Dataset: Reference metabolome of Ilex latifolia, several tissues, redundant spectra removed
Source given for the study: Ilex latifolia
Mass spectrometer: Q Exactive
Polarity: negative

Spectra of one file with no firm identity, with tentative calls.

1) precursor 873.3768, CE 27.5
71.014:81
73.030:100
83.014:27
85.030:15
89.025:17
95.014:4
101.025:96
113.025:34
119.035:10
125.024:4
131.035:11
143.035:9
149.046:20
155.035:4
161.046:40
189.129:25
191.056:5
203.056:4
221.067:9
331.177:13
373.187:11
Ion formula probably C41H61O20-.
Peak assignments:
373.187 C18H29O8-
331.177 C16H27O7-
221.067 C8H13O7-
191.056 C7H11O6-
189.129 C13H17O-
161.046 C6H9O5-
149.046 C5H9O5-
143.035 C6H7O4-
131.035 C5H7O4-
119.035 C4H7O4-
113.025 C5H5O3-
101.025 C4H5O3-
95.014 C5H3O2-
89.025 C3H5O3-
85.030 C4H5O2-
83.014 C4H3O2-
73.030 C3H5O2-
71.014 C3H3O2-

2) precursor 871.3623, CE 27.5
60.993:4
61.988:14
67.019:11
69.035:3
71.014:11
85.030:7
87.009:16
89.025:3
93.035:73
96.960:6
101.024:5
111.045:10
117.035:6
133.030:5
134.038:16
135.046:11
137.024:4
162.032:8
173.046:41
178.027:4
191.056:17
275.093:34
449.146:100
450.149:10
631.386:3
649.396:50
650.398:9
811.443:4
Low-mass fragments fit 111.045 C6H7O2-, 101.024 C4H5O3-, 93.035 C6H5O-, 87.009 C3H3O3-, 85.030 C4H5O2-, 71.014 C3H3O2-, 67.019 C4H3O-. Possible markers: 93.035 (phenolate).

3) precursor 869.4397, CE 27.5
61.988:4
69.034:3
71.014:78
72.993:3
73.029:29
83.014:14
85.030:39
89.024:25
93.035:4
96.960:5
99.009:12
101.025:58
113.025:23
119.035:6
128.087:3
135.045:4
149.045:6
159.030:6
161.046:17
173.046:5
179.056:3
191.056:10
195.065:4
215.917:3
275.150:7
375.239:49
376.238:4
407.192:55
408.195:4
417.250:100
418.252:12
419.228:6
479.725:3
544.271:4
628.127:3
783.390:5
Low-mass fragments fit 161.046 C6H9O5-, 159.030 C6H7O5-, 119.035 C4H7O4-, 113.025 C5H5O3-, 101.025 C4H5O3-, 99.009 C4H3O3-, 89.024 C3H5O3-, 85.030 C4H5O2-, 83.014 C4H3O2-, 73.029 C3H5O2-, 71.014 C3H3O2-. Possible markers: 161.046 (hexose fragment), 113.025 (hexuronic acid or hexose fragment), 89.024 (lactate).
